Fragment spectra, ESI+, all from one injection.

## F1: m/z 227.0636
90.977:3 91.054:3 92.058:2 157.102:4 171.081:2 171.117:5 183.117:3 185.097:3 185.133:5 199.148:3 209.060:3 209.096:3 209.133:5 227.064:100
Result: Unknown. Retention time: 18.3 min.

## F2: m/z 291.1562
95.086:14[C7H11+] 109.101:12[C8H13+] 121.101:12[C9H13+] 133.101:11[C10H13+] 135.117:9[C10H15+] 147.117:10[C11H15+] 191.143:22[C13H19O+] 231.175:9 245.190:10 259.133:29 259.169:10 273.148:21 273.185:24 291.157:100[C15H24NaO4+ precursor]
Result: Likely formula C15H24O4 ([M+Na]+, ion C15H24NaO4+). This scan alone may not settle the call. Estimated probability 0.79. Retention time: 18.3 min.

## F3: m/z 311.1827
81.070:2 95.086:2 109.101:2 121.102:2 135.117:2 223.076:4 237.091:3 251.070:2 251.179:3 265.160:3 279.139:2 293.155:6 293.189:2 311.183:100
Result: Low-mass fragments fit 135.117 C10H15+, 121.102 C9H13+, 109.101 C8H13+, 95.086 C7H11+, 81.070 C6H9+. Retention time: 18.3 min.

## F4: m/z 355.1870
91.058:7 95.086:6[C7H11+] 109.102:8[C8H13+] 295.165:8 295.184:7 297.146:10[C17H22NaO3+] 297.203:7 309.185:8 309.223:6 311.182:10 323.164:7 337.179:14[C20H26NaO3+] 337.217:15 355.188:100[C20H28NaO4+ precursor]
Result: Likely formula C20H28O4 ([M+Na]+, ion C20H28NaO4+). This scan alone may not settle the call. Estimated probability 0.73. Retention time: 18.4 min.

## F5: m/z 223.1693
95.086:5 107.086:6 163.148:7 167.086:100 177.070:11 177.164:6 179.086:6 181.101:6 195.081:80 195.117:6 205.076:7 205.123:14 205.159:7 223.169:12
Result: Tentative composition C14H23O2+. Much of the strong signal is not assigned to this ion. Retention time: 18.3 min.

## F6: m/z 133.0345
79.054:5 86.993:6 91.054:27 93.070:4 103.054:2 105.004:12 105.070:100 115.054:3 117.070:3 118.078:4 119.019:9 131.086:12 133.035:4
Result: Likely magnesium adduct ion: MgC3H9O4+. This scan alone may not settle the call. Estimated probability 0.81. Retention time: 18.4 min.

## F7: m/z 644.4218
57.034:2 59.049:75[C3H7O+] 87.044:3 103.076:19[C5H11O2+] 115.076:3 117.091:10[C6H13O2+] 131.070:100[C6H11O3+] 175.133:3 189.112:2
Result: Likely formula C30H58O13 ([M+NH4]+, ion C30H62NO13+). Estimated probability 0.89. Retention time: 18.3 min.

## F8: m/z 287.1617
81.070:3[C6H9+] 95.086:3[C7H11+] 109.101:2[C8H13+] 145.101:2[C11H13+] 159.117:3[C12H15+] 227.143:3[C16H19O+] 227.180:3 241.159:4 241.195:4 255.138:8 269.154:7 269.190:6 273.149:13 287.163:100[C16H24NaO3+ precursor]
Result: Composition C16H24NaO3+; not identified further. Another ion of the same compound would help confirm this. Estimated probability 0.98. Retention time: 18.3 min.

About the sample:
Mass spectrometer: Q Exactive HF
Setting: river, Luxembourg monitoring
Extract: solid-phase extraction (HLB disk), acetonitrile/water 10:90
Material: river surface water
Method: LC-HRMS Q Exactive HF, positive mode
Title: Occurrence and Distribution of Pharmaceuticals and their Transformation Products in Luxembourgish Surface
